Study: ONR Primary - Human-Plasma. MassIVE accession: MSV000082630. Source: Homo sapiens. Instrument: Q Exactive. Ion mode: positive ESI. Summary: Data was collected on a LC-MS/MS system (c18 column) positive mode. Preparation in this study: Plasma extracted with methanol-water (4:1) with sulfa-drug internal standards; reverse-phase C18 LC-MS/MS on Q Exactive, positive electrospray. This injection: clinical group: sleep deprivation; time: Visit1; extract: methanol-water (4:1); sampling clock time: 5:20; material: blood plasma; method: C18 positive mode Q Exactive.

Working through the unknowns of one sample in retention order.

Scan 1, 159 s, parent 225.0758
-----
Peak: 179.0705 / 100 <C10H11O3+ (CH2O2 lost)>
Peak: 225.0749 / 30 <precursor>
Peak: 165.0548 / 10 <C9H9O3+ (C2H4O2 lost)>
Peak: 92.1215 / 8
Peak: 161.0602 / 8 <C10H9O2+ (CH2O2 + H2O lost)>
Peak: 154.8781 / 7
Peak: 53.9327 / 6
-----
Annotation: Ion C11H13O5+, likely [M+H]+ of C11H12O5; structure open.

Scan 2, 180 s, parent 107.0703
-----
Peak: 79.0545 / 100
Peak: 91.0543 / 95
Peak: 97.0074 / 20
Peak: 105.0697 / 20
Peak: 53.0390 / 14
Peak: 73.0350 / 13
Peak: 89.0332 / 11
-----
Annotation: Composition C4H11O3+; not identified further. This scan alone may not settle the call. Much of the strong signal is not assigned to this ion.

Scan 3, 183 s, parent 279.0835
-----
Peak: 279.0833 / 100 <precursor>
Peak: 261.0726 / 63 <C12H14NaO5+ (H2O lost)>
Peak: 80.9479 / 23
Peak: 204.0438 / 12
Peak: 124.0871 / 7
Peak: 64.9332 / 6
Peak: 116.1088 / 5
Peak: 259.3063 / 5
Peak: 94.1082 / 5
Peak: 56.9632 / 4
-----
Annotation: Ion C12H16NaO6+, likely [M+Na]+ of C12H16O6; structure open. This scan alone may not settle the call.

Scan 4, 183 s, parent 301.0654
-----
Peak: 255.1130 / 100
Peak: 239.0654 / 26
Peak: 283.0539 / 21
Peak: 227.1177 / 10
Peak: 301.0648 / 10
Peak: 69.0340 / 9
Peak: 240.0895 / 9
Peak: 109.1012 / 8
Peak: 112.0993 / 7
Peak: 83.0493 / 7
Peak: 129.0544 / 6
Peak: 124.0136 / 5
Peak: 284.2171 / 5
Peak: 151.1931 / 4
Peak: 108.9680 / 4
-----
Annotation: Losses from the precursor: H2O to 283.0539. Fragments with one fitting formula: 129.0544 C6H9O3+, 83.0493 C5H7O+. Formula: undetermined. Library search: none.

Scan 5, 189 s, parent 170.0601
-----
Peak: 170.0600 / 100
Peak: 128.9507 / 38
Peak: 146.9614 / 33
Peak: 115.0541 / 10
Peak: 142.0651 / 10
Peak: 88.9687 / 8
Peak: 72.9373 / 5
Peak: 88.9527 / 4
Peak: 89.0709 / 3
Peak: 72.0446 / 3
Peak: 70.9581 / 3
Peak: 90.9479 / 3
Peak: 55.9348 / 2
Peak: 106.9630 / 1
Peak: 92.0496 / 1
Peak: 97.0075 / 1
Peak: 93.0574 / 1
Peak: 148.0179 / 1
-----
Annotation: Composition C11H8NO+; not identified further.

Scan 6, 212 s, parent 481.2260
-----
Peak: 135.0804 / 100 <C9H11O+>
Peak: 209.1173 / 63 <C12H17O3+>
Peak: 105.0368 / 38 <C4H9OS+>
Peak: 481.2264 / 22 <precursor>
Peak: 173.0966 / 7 <C12H13O+>
Peak: 191.1063 / 6 <C12H15O2+>
Peak: 107.0489 / 5 <C7H7O+>
Peak: 99.8665 / 4
Peak: 210.1198 / 4
Peak: 80.9936 / 3
Peak: 286.8955 / 3
Peak: 136.0840 / 3
Peak: 104.0282 / 3
Peak: 57.9364 / 3
-----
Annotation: Tentative composition C25H37O7S+.
Possible structures for C25H36O7S [M+H]+ (probability): 14% CSCC(O)COCC(O)COc1ccc(C(C)(C)c2ccc(OCC(O)CO)cc2)cc1 (in silico) | 86% none of these

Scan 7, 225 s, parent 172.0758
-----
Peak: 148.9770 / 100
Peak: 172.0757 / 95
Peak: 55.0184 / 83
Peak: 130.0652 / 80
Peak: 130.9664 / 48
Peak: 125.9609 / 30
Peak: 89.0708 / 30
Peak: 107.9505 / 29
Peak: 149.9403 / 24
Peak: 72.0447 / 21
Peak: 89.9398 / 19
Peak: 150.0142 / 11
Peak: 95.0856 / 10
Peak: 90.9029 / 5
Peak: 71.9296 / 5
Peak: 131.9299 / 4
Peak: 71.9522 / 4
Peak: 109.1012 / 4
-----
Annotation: Tentatively Indole-3-propionic acid, O=C(O)CCc1c[nH]c2ccccc12 (C11H11NO2, [M+H-H2O]+).

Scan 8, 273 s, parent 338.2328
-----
Peak: 338.2333 / 100 <precursor>
Peak: 306.2066 / 40 <C18H28NO3+ (CH4O lost)>
Peak: 275.9636 / 6
Peak: 207.0988 / 6
Peak: 55.0506 / 5
Peak: 110.8802 / 5
Peak: 69.0337 / 5 <C4H5O+>
-----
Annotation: Tentative composition C19H32NO4+.
Possible structures for C19H31NO4 [M+H]+ (probability): 16% C=C1CCCC2(C)CC3OC(=O)C(CNCC(OC)OC)C3CC12 | 84% none of these

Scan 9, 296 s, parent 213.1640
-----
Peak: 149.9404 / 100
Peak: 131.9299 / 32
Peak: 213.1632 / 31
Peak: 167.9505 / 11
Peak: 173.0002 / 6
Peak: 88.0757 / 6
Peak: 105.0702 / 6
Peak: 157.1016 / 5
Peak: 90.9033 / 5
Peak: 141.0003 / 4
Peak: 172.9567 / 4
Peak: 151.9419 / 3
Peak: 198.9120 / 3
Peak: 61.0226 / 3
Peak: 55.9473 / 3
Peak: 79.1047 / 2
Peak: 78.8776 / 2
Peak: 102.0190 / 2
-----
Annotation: Tentative composition C16H21+. Possibly formed in the source. Much of the strong signal is not assigned to this ion.

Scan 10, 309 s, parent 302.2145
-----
Peak: 165.1635 / 100 <C12H21+>
Peak: 189.1636 / 60 <C14H21+>
Peak: 95.0855 / 58 <C7H11+>
Peak: 81.0701 / 43 <C6H9+>
Peak: 109.1012 / 40 <C8H13+>
Peak: 67.0546 / 27 <C5H7+>
Peak: 207.1741 / 27 <C14H23O+ (C2H9NOS lost)>
Peak: 256.8821 / 26
Peak: 69.0701 / 25 <C5H9+>
Peak: 133.1013 / 24 <C10H13+>
Peak: 83.0858 / 12 <C6H11+>
Peak: 163.1474 / 10 <C12H19+>
Peak: 84.9598 / 10
Peak: 147.1164 / 10 <C11H15+>
Peak: 107.0853 / 10 <C8H11+>
Peak: 123.1170 / 9 <C9H15+>
Peak: 119.0853 / 8 <C9H11+>
Peak: 97.1010 / 6 <C7H13+>
-----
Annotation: Tentative composition C16H32NO2S+.

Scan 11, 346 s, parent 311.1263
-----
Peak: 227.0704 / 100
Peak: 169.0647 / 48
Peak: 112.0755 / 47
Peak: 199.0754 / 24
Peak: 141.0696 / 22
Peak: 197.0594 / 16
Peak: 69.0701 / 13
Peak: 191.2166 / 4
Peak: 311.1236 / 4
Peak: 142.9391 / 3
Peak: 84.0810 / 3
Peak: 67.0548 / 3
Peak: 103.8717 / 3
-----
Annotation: Fragments with one fitting formula: 141.0696 C11H9+, 112.0755 C6H10NO+, 69.0701 C5H9+. Formula: undetermined. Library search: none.

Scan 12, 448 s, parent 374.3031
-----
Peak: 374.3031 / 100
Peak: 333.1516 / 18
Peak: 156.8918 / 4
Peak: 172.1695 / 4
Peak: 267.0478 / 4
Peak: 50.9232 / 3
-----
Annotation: Composition C22H41NNaO2+; not identified further. Another ion of the same compound would help confirm this.

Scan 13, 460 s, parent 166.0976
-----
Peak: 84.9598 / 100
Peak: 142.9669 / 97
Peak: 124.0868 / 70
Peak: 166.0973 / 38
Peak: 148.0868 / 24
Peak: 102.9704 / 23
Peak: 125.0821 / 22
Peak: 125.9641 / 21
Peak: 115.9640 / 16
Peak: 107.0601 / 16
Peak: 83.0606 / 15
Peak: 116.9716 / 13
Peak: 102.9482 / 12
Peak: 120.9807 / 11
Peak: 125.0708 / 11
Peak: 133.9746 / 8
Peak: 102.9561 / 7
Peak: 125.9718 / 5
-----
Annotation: Ion C8H12N3O+, likely [M+H]+ of C8H11N3O; structure open. Much of the strong signal is not assigned to this ion.

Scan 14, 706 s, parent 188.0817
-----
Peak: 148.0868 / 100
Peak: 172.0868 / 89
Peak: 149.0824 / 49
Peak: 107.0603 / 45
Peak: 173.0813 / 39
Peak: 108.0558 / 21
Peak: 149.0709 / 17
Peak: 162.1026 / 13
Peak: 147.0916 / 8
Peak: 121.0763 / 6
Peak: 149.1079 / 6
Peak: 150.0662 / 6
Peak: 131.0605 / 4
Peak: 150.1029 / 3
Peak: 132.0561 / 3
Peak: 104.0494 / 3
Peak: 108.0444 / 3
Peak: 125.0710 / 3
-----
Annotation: Fragments with one fitting formula: 172.0868 C10H10N3+, 148.0868 C8H10N3+, 121.0763 C7H9N2+, 108.0558 C5H6N3+, 107.0603 C6H7N2+. Formula: undetermined. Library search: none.
